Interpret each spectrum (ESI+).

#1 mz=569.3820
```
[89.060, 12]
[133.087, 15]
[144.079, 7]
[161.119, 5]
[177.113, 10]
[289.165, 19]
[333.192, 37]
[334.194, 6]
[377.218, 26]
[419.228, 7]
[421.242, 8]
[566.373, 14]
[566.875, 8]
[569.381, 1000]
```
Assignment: Small ions: 133.087 C6H13O3+, 89.060 C4H9O2+. Often a marker: 133.087 (polyethylene glycol unit), 89.060 (polyethylene glycol unit); isomers are possible. It comes off at 8.9 min.

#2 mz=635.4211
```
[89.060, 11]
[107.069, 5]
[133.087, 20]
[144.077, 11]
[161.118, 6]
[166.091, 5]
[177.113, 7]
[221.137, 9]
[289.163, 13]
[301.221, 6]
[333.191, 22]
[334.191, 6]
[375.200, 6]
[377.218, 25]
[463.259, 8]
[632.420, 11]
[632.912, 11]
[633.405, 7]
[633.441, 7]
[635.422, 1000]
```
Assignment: Small ions: 161.118 C8H17O3+, 89.060 C4H9O2+. Often a marker: 89.060 (polyethylene glycol unit); isomers are possible. It comes off at 8.8 min.

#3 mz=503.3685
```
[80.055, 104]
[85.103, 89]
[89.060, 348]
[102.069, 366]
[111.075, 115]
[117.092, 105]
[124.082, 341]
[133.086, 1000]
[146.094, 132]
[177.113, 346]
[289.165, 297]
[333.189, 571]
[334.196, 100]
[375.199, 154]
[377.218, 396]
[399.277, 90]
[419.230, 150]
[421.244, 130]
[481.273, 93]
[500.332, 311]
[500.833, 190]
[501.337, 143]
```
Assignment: Tentative composition C26H51N2O7+. This ion alone may not settle the call. Estimated probability 0.72. It comes off at 8.9 min.
Assigned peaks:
- 333.189 C16H29O7+
- 289.165 C14H25O6+

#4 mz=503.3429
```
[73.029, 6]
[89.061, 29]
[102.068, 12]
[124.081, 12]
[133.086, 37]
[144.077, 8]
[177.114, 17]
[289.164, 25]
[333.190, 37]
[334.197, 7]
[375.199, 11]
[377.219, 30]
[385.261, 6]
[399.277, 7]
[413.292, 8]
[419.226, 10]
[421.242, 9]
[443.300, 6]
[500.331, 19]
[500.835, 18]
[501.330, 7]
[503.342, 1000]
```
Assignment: Small ions: 133.086 C6H13O3+, 73.029 C3H5O2+. Often a marker: 133.086 (polyethylene glycol unit); isomers are possible. It comes off at 9.0 min.

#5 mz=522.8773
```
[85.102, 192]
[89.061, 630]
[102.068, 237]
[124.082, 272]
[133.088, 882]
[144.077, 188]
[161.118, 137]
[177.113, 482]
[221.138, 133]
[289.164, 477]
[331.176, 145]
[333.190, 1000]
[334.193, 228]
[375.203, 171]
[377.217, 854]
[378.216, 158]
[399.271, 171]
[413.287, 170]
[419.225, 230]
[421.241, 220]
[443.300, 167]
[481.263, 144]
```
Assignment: Small ions: 85.102 C6H13+. It comes off at 8.9 min.

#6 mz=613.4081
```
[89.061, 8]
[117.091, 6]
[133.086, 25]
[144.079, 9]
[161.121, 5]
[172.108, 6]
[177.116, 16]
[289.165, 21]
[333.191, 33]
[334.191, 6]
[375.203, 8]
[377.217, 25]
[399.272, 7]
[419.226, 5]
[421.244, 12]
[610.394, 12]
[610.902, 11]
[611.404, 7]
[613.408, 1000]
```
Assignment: Small ions: 172.108 C7H14N3O2+, 133.086 C6H13O3+, 117.091 C6H13O2+. Often a marker: 133.086 (polyethylene glycol unit); isomers are possible. It comes off at 8.8 min.

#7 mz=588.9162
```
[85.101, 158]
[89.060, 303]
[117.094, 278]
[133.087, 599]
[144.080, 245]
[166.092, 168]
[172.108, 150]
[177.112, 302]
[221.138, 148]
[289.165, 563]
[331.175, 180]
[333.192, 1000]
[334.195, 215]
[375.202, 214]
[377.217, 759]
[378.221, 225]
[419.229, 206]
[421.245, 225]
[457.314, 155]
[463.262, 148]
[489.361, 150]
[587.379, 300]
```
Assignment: Small ions: 89.060 C4H9O2+, 85.101 C6H13+. Often a marker: 89.060 (polyethylene glycol unit); isomers are possible. It comes off at 8.9 min.

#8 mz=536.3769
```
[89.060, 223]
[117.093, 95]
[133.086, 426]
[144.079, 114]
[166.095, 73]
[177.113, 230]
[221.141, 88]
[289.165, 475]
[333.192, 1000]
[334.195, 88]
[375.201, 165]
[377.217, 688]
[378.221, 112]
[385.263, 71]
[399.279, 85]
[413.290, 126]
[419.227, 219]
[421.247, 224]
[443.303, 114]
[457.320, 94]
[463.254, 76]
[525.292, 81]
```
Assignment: Small ions: 133.086 C6H13O3+, 89.060 C4H9O2+. Often a marker: 133.086 (polyethylene glycol unit), 89.060 (polyethylene glycol unit); isomers are possible. It comes off at 8.9 min.

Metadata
Source given for the study: food metagenome
Acquired on: maXis
Run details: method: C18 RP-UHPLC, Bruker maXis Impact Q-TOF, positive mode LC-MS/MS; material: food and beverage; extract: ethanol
Dataset: Global Foodomics dataset 3500
Tags: food
Accession: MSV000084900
